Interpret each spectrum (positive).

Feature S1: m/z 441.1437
108.044 (423) <C6H6NO+>
122.059 (124) <C7H8NO+>
124.086 (445) <C6H10N3+ (piece *Nc1nc(C)cc(C)n1)>
127.038 (141) <C6H7O3+>
145.049 (142)
153.042 (106)
156.011 (312) <C6H6NO2S+>
186.033 (194)
204.042 (980)
279.087 (154)
286.091 (274)
318.067 (352)
321.102 (190) <C14H17N4O3S+>
441.144 (999) <C18H25N4O7S+ precursor>
[M+H]+ of C18H24N4O7S, probably Cc1cc(C)nc(NS(=O)(=O)c2ccc(NC3OC(CO)C(O)C(O)C3O)cc2)n1. Class: Benzene and substituted derivatives. RT = 1.6 min.
Chance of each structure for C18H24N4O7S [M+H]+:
- Cc1cc(C)nc(NS(=O)(=O)c2ccc(NC3OC(CO)C(O)C(O)C3O)cc2)n1 0.75
- none of these 0.25

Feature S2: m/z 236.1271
118.063 (55)
131.085 (48) <C10H11+>
132.080 (84) <C9H10N+>
162.126 (61) <C11H16N+>
178.086 (69) <C10H12NO2+>
191.128 (145)
236.127 (999) <C13H18NO3+ precursor>
C13H18NO3+; most likely C13H17NO3 as [M+H]+. No structure assigned. RT = 2.4 min

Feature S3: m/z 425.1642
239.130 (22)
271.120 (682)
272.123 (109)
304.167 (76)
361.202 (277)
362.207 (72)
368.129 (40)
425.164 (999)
Formula candidates: C22H25N4O3S+ 0.21. RT = 3.1 min

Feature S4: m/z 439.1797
103.038 (41) <C4H7O3+>
127.038 (114) <C6H7O3+>
145.052 (41)
153.128 (112)
253.108 (56)
285.135 (149)
289.049 (115)
343.193 (113)
345.207 (27)
375.216 (65)
407.155 (258) <C18H23N4O7+>
408.157 (96)
409.154 (49)
439.180 (999) <C19H27N4O8+ precursor>
Tentative composition C19H27N4O8+. Another ion of the same compound would help confirm this. RT = 3.5 min

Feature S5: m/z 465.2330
85.028 (66) <C4H5O2+>
87.044 (87) <C4H7O2+>
93.069 (68) <C7H9+>
97.028 (109) <C5H5O2+>
107.085 (311) <C8H11+>
115.039 (82) <C5H7O3+>
133.048 (203) <C5H9O4+>
135.116 (999) <C10H15+>
136.122 (109)
145.047 (59)
153.126 (715) <C10H17O+>
154.127 (72)
171.136 (172) <C10H19O2+>
172.138 (50)
C21H37O11+; most likely C21H36O11 as [M+H]+. No structure assigned. RT = 3.7 min

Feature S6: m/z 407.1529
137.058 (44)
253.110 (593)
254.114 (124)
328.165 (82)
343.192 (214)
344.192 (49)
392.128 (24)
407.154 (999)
Tentative composition C17H27O11+. Another ion of the same compound would help confirm this. RT = 3.7 min

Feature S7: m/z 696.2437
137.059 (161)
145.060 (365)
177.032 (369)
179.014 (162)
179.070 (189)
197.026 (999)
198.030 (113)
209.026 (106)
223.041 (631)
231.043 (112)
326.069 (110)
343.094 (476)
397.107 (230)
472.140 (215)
Not annotated. RT = 3.8 min

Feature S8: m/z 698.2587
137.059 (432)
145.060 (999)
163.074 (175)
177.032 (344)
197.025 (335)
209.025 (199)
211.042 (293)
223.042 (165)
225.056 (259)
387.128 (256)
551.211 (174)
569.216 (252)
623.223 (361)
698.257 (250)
Losses from the precursor: C2H5NO2 to 623.223, C5H7NO3 to 569.216. Formula candidates: C27H44N3O18+ 0.09. RT = 3.8 min

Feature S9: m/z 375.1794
131.050 (48) <C9H7O+>
133.064 (52) <C9H9O+>
137.059 (999)
138.061 (46)
143.052 (45)
147.043 (143) <C9H7O2+>
153.054 (971) <C8H9O3+>
154.058 (113)
161.059 (86) <C10H9O2+>
163.074 (93) <C10H11O2+>
179.069 (503) <C10H11O3+>
185.095 (44) <C13H13O+>
193.087 (114) <C11H13O3+>
233.114 (42) <C14H17O3+>
[M+H]+ of C21H26O6; a weak lead is Hexahydrocurcumin, COc1cc(CCC(=O)CC(O)CCc2ccc(O)c(OC)c2)ccc1O or something close to it. Class: Diarylheptanoids. RT = 4.3 min

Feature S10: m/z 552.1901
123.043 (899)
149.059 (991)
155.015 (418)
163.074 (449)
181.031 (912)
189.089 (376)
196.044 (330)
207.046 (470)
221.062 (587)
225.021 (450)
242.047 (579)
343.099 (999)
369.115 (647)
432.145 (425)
Not annotated. RT = 4.4 min

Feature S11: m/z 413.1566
137.059 (211)
153.054 (60) <C8H9O3+>
163.076 (66)
179.069 (47) <C10H11O3+>
215.105 (77) <C14H15O2+>
219.068 (50)
253.034 (47) <C11H9O7+>
413.157 (999) <C21H26NaO7+ precursor>
[M+Na]+ of C21H26O7; a weak lead is COc1cc(CCC(=O)CC(O)CCc2cc(O)c(O)c(OC)c2)ccc1O or something close to it. Class: Diarylheptanoids. This scan alone may not settle the call. RT = 4.4 min.
Chance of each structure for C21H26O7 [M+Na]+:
- COc1cc(CCC(=O)CC(O)CCc2cc(O)c(O)c(OC)c2)ccc1O 0.33
- COc1cc(CCC2CCCC(O)(c3cc(O)c(O)c(OC)c3)O2)ccc1O 0.04
- none of these 0.63

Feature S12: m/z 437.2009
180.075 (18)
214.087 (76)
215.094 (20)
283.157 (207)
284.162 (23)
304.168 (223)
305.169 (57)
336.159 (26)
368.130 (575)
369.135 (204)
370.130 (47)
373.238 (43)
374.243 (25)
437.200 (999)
Formula candidates: C24H29N4O2S+ 0.14. RT = 4.5 min

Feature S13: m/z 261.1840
103.053 (361) <C8H7+>
117.069 (438) <C9H9+>
122.035 (85)
131.049 (815) <C9H7O+>
131.085 (142) <C10H11+>
137.059 (999)
145.064 (825) <C10H9O+>
146.068 (88)
151.075 (158) <C9H11O2+>
159.081 (154) <C11H11O+>
163.075 (850) <C10H11O2+>
164.078 (108)
176.083 (79)
177.090 (569) <C11H13O2+>
[M+H-H2O]+ of C17H26O3; a weak lead is Paradol, CCCCCCCC(=O)CCc1ccc(O)c(OC)c1 or something close to it. Class: Phenols. RT = 4.6 min.
Chance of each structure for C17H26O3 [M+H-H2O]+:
- Paradol, CCCCCCCC(=O)CCc1ccc(O)c(OC)c1 0.39
- none of these 0.61

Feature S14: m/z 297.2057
122.034 (43)
131.048 (284) <C9H7O+>
132.053 (61)
137.058 (999)
138.059 (119)
145.063 (73) <C10H9O+>
163.075 (175) <C10H11O2+>
177.088 (83)
[M+H]+ of C17H28O4; a weak lead is [6]-Gingerdiol, CCCCCC(O)CC(O)CCc1ccc(O)c(OC)c1 or something close to it. Class: Phenols. RT = 4.7 min.
Chance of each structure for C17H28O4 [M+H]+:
- [6]-Gingerdiol, CCCCCC(O)CC(O)CCc1ccc(O)c(OC)c1 0.50
- 1-(4-hydroxy-3-methoxyphenyl)-6-methylnonane-3,5-diol, CCCC(C)C(O)CC(O)CCc1ccc(O)c(OC)c1 0.06
- 1-(4-hydroxy-3-methoxyphenyl)decane-5,5-diol, CCCCCC(O)(O)CCCCc1ccc(O)c(OC)c1 0.04
- none of these 0.40

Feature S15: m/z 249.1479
115.053 (152) <C9H7+>
117.069 (419) <C9H9+>
118.072 (34)
137.059 (119)
143.048 (134)
145.064 (999) <C10H9O+>
146.068 (97)
157.063 (34)
161.060 (52) <C10H9O2+>
162.067 (372)
163.071 (37)
175.075 (45) <C11H11O2+>
177.090 (562) <C11H13O2+>
178.093 (57)
[M+H-H2O]+ of C15H22O4, probably Gingerol, CCCC(O)CC(=O)CCc1ccc(O)c(OC)c1. Class: Phenols. RT = 4.8 min.
Chance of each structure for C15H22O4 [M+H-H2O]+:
- Gingerol, CCCC(O)CC(=O)CCc1ccc(O)c(OC)c1 0.73
- none of these 0.27

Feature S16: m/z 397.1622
115.056 (36)
122.036 (41)
123.040 (31)
137.059 (999)
138.063 (186)
203.066 (64) <C10H12NaO3+>
207.065 (42) <C11H11O4+>
211.027 (36)
251.059 (87)
269.071 (82)
397.162 (903) <C21H26NaO6+ precursor>
[M+Na]+ of C21H26O6, probably Hexahydrocurcumin, COc1cc(CCC(=O)CC(O)CCc2ccc(O)c(OC)c2)ccc1O. Class: Diarylheptanoids. RT = 4.8 min.
Chance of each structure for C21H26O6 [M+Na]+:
- Hexahydrocurcumin, COc1cc(CCC(=O)CC(O)CCc2ccc(O)c(OC)c2)ccc1O 0.89
- none of these 0.11

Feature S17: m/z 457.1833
137.058 (56)
153.056 (40)
179.070 (52) <C10H11O3+>
180.070 (30)
203.069 (40) <C12H11O3+>
217.089 (39)
397.163 (229)
398.165 (106)
431.139 (35)
457.183 (999) <C23H30NaO8+ precursor>
Tentative composition C23H30NaO8+. This scan alone may not settle the call. RT = 5.0 min

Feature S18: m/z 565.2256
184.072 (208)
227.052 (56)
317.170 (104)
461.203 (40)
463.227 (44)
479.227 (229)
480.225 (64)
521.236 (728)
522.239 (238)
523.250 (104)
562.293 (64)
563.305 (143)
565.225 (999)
Losses from the precursor: CO2 to 521.236, C3H2O3 to 479.227. RT = 5.1 min

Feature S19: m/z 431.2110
124.086 (213) <C6H10N3+>
179.068 (141) <C10H11O3+>
204.044 (116)
226.159 (160) <C16H20N+>
230.154 (158) <C15H20NO+>
244.169 (122) <C16H22NO+>
245.177 (335) <C11H25N4S+>
246.183 (142)
248.162 (186) <C15H22NO2+>
260.163 (999) <C16H22NO2+>
261.167 (233)
276.158 (745) <C16H22NO3+>
308.131 (147) <C16H22NO3S+>
431.211 (606) <C22H31N4O3S+ precursor>
C22H31N4O3S+; most likely C22H30N4O3S as [M+H]+. No structure assigned. This scan alone may not settle the call. RT = 5.2 min

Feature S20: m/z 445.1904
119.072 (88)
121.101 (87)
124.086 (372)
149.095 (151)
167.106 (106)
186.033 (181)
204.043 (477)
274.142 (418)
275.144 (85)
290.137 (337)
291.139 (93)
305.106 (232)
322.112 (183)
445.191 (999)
Small ions: 121.101 C9H13+. Formula candidates: C22H29N4O4S+ 0.16. RT = 5.2 min

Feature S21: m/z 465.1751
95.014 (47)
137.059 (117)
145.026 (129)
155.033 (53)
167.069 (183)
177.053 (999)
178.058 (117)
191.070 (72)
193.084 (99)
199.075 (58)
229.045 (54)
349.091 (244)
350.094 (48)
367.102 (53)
Formula candidates: C24H25N4O6+ 0.23. RT = 5.3 min

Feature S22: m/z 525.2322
167.072 (32)
371.188 (299) <C15H31O10+>
372.193 (133)
393.138 (112) <C16H25O11+>
405.133 (34) <C15H26NaO11+>
419.154 (49) <C18H27O11+>
433.160 (41)
461.265 (87)
471.203 (33)
481.166 (52) <C21H30NaO11+>
525.231 (999) <C24H38NaO11+ precursor>
C24H38NaO11+; most likely C24H38O11 as [M+Na]+. No structure assigned. This scan alone may not settle the call. RT = 5.3 min

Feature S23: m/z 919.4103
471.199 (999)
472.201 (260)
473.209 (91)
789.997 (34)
C48H64NaO16+; most likely C24H32O8 as [2M+Na]+. No structure assigned. Another ion of the same compound would help confirm this. RT = 5.3 min

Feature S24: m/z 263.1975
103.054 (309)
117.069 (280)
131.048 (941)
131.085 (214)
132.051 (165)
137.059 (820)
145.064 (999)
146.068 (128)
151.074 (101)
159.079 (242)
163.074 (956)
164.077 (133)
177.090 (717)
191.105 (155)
No confident match or formula. RT = 5.5 min

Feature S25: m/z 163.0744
91.055 (51) <C7H7+>
103.054 (999) <C8H7+>
104.057 (180)
131.049 (377) <C9H7O+>
[M+H-H2O]+ of C10H12O3; a weak lead is Coniferyl alcohol, COc1cc(C=CCO)ccc1O or something close to it. RT = 5.6 min.
Chance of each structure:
- Methylcinnamate, COC(=O)C=Cc1ccccc1 as [M+H]+ 0.30
- Coniferyl alcohol, COc1cc(C=CCO)ccc1O as [M+H-H2O]+ 0.12
- none of these 0.58

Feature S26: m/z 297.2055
103.054 (58) <C8H7+>
117.069 (35)
122.035 (44)
131.048 (247) <C9H7O+>
137.059 (999)
138.062 (84)
145.064 (85) <C10H9O+>
163.074 (233) <C10H11O2+>
177.090 (79)
[M+H]+ of C17H28O4; a weak lead is [6]-Gingerdiol, CCCCCC(O)CC(O)CCc1ccc(O)c(OC)c1 or something close to it. Class: Phenols. RT = 5.6 min.
Chance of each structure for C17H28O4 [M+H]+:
- [6]-Gingerdiol, CCCCCC(O)CC(O)CCc1ccc(O)c(OC)c1 0.33
- 1-(4-hydroxy-3-methoxyphenyl)-6-methylnonane-3,5-diol, CCCC(C)C(O)CC(O)CCc1ccc(O)c(OC)c1 0.06
- 1-(4-hydroxy-3-methoxyphenyl)decane-5,5-diol, CCCCCC(O)(O)CCCCc1ccc(O)c(OC)c1 0.04
- none of these 0.57

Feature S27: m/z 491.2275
131.048 (67) <C9H7O+>
137.059 (694)
138.062 (65)
161.059 (94) <C10H9O2+>
163.074 (292) <C10H11O2+>
167.069 (904) <C9H11O3+>
168.074 (93)
175.075 (52) <C11H11O2+>
177.090 (60) <C11H13O2+>
193.085 (999) <C11H13O3+>
194.089 (133)
207.101 (140) <C12H15O3+>
217.122 (159) <C14H17O2+>
371.185 (111) <C22H27O5+>
[M+H]+ of C26H34O9; best candidate, uncertain: COc1cc(CCC(CC(CCc2cc(OC)c(O)c(OC)c2)OC(C)=O)OC(C)=O)ccc1O. Class: Diarylheptanoids. RT = 5.9 min.
Chance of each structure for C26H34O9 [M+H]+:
- COc1cc(CCC(CC(CCc2cc(OC)c(O)c(OC)c2)OC(C)=O)OC(C)=O)ccc1O 0.67
- none of these 0.33

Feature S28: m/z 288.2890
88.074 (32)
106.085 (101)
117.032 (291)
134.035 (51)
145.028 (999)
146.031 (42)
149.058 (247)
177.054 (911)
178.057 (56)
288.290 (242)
The ion is C17H38NO2+. RT = 6.0 min

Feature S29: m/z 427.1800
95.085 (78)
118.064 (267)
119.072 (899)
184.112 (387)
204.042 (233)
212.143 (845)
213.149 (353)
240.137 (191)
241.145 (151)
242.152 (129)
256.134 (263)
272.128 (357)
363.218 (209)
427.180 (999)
Small ions: 118.064 C8H8N+. Formula candidates: C22H27N4O3S+ 0.22. RT = 6.2 min

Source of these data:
Source given for the study: food metagenome
Mass spectrometer: maXis
Study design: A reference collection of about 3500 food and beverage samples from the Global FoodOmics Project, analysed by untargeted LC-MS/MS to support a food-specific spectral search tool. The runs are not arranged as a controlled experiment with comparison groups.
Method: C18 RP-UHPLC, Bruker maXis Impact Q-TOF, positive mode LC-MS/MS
Material: food and beverage
Extract: ethanol
Dataset: Global Foodomics dataset 3500
